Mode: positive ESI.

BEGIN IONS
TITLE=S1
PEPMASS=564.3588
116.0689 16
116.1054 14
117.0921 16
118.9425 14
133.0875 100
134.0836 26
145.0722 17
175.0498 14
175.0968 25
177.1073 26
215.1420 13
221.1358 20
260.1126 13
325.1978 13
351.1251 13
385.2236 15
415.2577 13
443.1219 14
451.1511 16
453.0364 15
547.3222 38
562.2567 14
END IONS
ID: Composition C24H54NO13+; not identified further. A better scan would help confirm this. Retention 3.2 min.

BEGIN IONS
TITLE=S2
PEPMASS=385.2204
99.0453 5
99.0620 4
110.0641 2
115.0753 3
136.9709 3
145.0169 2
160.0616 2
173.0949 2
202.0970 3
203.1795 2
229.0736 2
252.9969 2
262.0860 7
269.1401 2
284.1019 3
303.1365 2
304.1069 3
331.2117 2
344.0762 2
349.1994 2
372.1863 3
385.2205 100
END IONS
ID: Neutral losses: 2 H2O to 349.1994. Small ions: 99.0453 C5H7O2+. Retention 3.8 min.

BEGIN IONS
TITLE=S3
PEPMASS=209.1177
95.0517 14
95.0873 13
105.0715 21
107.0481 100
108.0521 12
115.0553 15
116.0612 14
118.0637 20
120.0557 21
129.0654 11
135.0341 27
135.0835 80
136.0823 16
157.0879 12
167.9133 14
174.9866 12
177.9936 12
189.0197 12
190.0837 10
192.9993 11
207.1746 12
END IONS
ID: Tentative composition C12H17O3+. Much of the strong signal is not assigned to this ion. Retention 4.0 min.

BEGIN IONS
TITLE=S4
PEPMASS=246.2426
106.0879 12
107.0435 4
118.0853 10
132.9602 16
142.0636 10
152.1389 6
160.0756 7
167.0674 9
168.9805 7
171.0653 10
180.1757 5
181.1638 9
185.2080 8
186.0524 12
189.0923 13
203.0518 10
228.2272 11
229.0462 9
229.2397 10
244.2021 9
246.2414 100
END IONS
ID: Tentative composition C14H32NO2+. Retention 3.9 min.

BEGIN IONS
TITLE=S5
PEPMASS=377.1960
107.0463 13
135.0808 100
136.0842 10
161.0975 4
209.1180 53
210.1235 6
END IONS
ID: Tentatively Bisphenol A bis(2,3-dihydroxypropyl) ether, CC(C)(c1ccc(OCC(O)CO)cc1)c1ccc(OCC(O)CO)cc1 (C21H28O6, [M+H]+). This ion alone may not settle the call. (p = 0.51). Retention 3.7 min.
Fragment ions: m/z 209.1180 C12H17O3+; m/z 161.0975 C11H13O+; m/z 135.0808 C9H11O+

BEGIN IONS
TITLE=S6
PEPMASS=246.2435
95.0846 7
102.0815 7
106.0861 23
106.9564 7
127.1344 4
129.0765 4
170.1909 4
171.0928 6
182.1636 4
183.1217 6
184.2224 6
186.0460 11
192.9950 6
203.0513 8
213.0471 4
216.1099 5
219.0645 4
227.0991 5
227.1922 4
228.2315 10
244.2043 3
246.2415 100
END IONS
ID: Tentative composition C14H32NO2+. Retention 4.1 min.

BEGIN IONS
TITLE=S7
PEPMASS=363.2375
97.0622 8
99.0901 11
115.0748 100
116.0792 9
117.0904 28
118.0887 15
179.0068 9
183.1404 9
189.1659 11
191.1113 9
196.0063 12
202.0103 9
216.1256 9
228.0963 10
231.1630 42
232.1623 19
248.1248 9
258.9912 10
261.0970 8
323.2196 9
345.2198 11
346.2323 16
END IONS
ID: Tentative composition C18H35O7+. Retention 3.8 min.

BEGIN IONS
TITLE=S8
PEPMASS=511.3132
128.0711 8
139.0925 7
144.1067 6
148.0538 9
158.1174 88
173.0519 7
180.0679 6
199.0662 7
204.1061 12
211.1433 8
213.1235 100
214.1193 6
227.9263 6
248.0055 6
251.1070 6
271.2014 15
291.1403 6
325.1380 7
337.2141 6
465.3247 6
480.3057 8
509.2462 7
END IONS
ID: Likely formula C25H42N4O7 ([M+H]+, ion C25H43N4O7+). Likely class: Polypeptides. A better scan would help confirm this. (p = 0.87). Retention 3.2 min.
Fragment ions: m/z 325.1380 C15H21N2O6+; m/z 271.2014 C14H27N2O3+; m/z 251.1070 C17H15O2+; m/z 214.1193 C9H16N3O3+; m/z 213.1235 C10H17N2O3+; m/z 211.1433 C11H19N2O2+; m/z 158.1174 C8H16NO2+; m/z 128.0711 C6H10NO2+

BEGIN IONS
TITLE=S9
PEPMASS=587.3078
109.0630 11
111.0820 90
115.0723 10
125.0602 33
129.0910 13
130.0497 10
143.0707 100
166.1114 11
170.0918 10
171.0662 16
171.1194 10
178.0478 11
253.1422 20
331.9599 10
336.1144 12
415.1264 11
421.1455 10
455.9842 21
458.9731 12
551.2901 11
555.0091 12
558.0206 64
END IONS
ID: Neutral losses: 2 H2O to 551.2901. Small ions: 130.0497 C5H8NO3+. Retention 3.7 min.

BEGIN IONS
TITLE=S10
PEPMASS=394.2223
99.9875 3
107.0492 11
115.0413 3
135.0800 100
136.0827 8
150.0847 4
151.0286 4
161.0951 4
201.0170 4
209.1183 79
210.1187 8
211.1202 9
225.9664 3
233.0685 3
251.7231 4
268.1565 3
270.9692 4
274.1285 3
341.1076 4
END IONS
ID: Likely Bisphenol A bis(2,3-dihydroxypropyl) ether, CC(C)(c1ccc(OCC(O)CO)cc1)c1ccc(OCC(O)CO)cc1 (C21H28O6, [M+NH4]+). Likely class: Benzene and substituted derivatives. (p = 0.87). Retention 3.7 min.
Possible structures for C21H28O6 [M+NH4]+ (probability): Bisphenol A bis(2,3-dihydroxypropyl) ether, CC(C)(c1ccc(OCC(O)CO)cc1)c1ccc(OCC(O)CO)cc1, p=87%; not listed, p=13%
Fragment ions: m/z 209.1183 C12H17O3+ (piece *C(C)(C)c1ccc(OCC(O)CO)cc1); m/z 135.0800 C9H11O+; m/z 107.0492 C7H7O+

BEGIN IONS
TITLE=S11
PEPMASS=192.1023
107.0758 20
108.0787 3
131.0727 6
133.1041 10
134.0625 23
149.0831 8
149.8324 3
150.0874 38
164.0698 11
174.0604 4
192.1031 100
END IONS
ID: Composition C11H14NO2+; not identified further. A better scan would help confirm this. Retention 2.4 min.

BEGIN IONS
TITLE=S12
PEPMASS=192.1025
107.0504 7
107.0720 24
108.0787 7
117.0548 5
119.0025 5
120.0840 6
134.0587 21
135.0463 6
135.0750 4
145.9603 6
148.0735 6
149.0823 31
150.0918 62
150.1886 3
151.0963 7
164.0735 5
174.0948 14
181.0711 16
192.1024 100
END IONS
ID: Composition C11H14NO2+; not identified further. A better scan would help confirm this. Retention 2.4 min.

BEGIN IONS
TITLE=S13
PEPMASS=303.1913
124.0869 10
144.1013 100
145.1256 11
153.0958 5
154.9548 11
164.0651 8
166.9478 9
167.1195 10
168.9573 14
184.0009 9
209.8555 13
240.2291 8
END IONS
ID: Tentative composition C14H27N2O5+. A better scan would help confirm this. (p = 0.69). Retention 2.8 min.
Fragment ions: m/z 144.1013 C7H14NO2+

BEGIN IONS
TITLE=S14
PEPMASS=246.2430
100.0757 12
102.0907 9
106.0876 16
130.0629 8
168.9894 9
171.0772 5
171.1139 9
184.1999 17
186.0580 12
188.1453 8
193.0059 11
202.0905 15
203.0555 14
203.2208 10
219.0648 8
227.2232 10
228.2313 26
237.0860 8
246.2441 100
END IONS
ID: Composition C14H32NO2+; not identified further. Retention 3.9 min.

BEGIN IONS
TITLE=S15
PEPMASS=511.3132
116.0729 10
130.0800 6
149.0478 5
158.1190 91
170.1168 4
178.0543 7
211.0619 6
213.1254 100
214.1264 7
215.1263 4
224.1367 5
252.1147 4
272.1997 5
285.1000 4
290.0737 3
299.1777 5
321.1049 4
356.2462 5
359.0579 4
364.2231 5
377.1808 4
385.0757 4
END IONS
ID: Likely formula C25H42N4O7 ([M+H]+, ion C25H43N4O7+). Likely class: Polypeptides. (p = 0.89). Retention 3.2 min.
Fragment ions: m/z 364.2231 C19H30N3O4+; m/z 213.1254 C13H15N3+•; m/z 158.1190 C8H16NO2+

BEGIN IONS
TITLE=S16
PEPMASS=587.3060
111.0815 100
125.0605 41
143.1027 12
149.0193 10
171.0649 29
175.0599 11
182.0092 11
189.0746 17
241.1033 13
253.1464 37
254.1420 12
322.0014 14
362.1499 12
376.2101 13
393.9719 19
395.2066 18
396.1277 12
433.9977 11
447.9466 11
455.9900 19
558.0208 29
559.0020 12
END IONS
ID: Small ions: 125.0605 C7H9O2+, 111.0815 C7H11O+. Retention 3.7 min.

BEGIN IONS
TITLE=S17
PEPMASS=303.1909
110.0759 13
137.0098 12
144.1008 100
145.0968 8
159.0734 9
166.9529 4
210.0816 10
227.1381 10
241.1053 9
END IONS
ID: Small ions: 145.0968 C6H13N2O2+. Tentative formulas, best first: C14H27N2O5+ (57% of fragment height). Retention 2.8 min.

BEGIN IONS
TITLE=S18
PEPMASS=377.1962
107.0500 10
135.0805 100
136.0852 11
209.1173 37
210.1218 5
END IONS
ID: Likely Bisphenol A bis(2,3-dihydroxypropyl) ether, CC(C)(c1ccc(OCC(O)CO)cc1)c1ccc(OCC(O)CO)cc1 (C21H28O6, [M+H]+). Likely class: Benzene and substituted derivatives. (p = 0.85). Retention 3.9 min.
Possible structures for C21H28O6 [M+H]+ (probability): Bisphenol A bis(2,3-dihydroxypropyl) ether, CC(C)(c1ccc(OCC(O)CO)cc1)c1ccc(OCC(O)CO)cc1, p=85%; not listed, p=15%
Fragment ions: m/z 209.1173 C12H17O3+ (piece *C(C)(C)c1ccc(OCC(O)CO)cc1); m/z 135.0805 C9H11O+; m/z 107.0500 C7H7O+

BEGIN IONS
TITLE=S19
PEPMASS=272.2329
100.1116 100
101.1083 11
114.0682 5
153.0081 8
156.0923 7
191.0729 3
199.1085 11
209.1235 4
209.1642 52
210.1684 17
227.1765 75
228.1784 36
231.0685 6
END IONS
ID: Neutral losses: C2H7N to 227.1765. Small ions: 101.1083 C5H13N2+, 100.1116 C6H14N+. Tentative formulas, best first: C14H30N3O2+ (56% of fragment height). Retention 1.3 min.

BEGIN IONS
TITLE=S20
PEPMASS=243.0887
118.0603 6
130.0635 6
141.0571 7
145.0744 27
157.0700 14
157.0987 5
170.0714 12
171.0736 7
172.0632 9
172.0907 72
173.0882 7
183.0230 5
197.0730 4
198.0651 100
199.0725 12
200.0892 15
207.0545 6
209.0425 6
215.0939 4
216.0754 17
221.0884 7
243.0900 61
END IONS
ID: Likely lumichrome, Cc1cc2nc3[nH]c(=O)[nH]c(=O)c3nc2cc1C (C12H10N4O2, [M+H]+). Retention 3.4 min.

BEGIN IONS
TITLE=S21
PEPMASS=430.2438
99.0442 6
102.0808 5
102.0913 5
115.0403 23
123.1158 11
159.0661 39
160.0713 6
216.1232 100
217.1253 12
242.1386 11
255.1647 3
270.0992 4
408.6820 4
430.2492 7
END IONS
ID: Likely COC(=O)CCC(=O)OCCN1C(C)(C)CC(OC(=O)CCC(=O)OC)CC1(C)C (C21H35NO8, [M+H]+). (p = 0.75). Retention 3.3 min.
Possible structures for C21H35NO8 [M+H]+ (probability): COC(=O)CCC(=O)OCCN1C(C)(C)CC(OC(=O)CCC(=O)OC)CC1(C)C, p=75%; not listed, p=25%
Fragment ions: m/z 242.1386 C12H20NO4+; m/z 216.1232 C10H18NO4+; m/z 159.0661 C7H11O4+ (piece *CCOC(=O)CCC(=O)OC); m/z 123.1158 C9H15+; m/z 115.0403 C5H7O3+ (piece *C(=O)CCC(=O)OC); m/z 102.0913 C5H12NO+; m/z 99.0442 C5H7O2+

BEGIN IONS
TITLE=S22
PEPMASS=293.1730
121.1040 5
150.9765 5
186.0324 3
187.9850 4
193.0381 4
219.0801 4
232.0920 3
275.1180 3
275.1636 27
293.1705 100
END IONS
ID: Tentative composition C15H26NaO4+. A better scan would help confirm this. Retention 2.8 min.

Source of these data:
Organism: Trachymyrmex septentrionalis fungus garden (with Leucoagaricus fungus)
Acquired on: maXis
Study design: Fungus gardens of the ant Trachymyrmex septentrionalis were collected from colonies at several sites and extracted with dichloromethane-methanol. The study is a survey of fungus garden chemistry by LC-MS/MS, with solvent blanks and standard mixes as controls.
Sample: health: healthy; material: fungus garden; extract: dichloromethane-methanol 2:1; setting: Georgia (colony collection site); latitude and longitude as deposited: 33.08 N, 81.77 W; method: UPLC C18 reversed phase, maXis Q-TOF, ESI positive
Project: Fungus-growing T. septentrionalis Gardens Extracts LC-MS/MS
Tags: Trachymyrmex septentrionalis
